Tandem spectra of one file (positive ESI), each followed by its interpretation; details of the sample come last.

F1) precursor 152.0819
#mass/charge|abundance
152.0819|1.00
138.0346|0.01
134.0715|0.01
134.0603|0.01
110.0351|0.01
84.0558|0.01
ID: C7H10N3O+; most likely C7H9N3O as [M+H]+. No structure assigned. tR 135 s.
Possible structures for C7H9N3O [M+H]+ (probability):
  N-(1H-imidazol-2-yl)but-2-enamide, CC=CC(=O)Nc1ncc[nH]1: 12%
  something else: 88%
Annotated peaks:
  m/z 84.0558 C3H6N3+
  m/z 110.0351 C4H4N3O+
  m/z 134.0715 C7H8N3+
  m/z 152.0819 C7H10N3O+ precursor

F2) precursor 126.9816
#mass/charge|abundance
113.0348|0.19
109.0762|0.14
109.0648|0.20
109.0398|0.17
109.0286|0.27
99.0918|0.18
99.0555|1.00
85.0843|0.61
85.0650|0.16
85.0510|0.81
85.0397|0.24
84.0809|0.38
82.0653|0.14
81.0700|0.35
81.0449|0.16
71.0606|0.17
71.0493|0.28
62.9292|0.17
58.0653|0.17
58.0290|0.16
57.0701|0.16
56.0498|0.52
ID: Unassigned. tR 136 s.

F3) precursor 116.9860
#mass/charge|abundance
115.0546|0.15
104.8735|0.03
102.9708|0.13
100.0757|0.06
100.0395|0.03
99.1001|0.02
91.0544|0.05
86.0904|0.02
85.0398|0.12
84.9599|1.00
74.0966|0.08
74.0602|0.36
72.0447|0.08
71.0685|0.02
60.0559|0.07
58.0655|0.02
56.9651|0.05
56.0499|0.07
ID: Probably not a sample metabolite as such: calcium adduct ion, CaC2H5O3+. tR 136 s.

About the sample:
MS platform: Q Exactive HF
Preparation in this study: 1 L river water, solid-phase extraction on HLB disks, eluted with organic solvents, dried and resuspended in acetonitrile/water 10:90. LC-HRMS on Q Exactive HF, positive mode.
This injection: extract: solid-phase extraction (HLB disk), acetonitrile/water 10:90; method: LC-HRMS Q Exactive HF, positive mode; setting: river, Luxembourg monitoring; material: river surface water
Title: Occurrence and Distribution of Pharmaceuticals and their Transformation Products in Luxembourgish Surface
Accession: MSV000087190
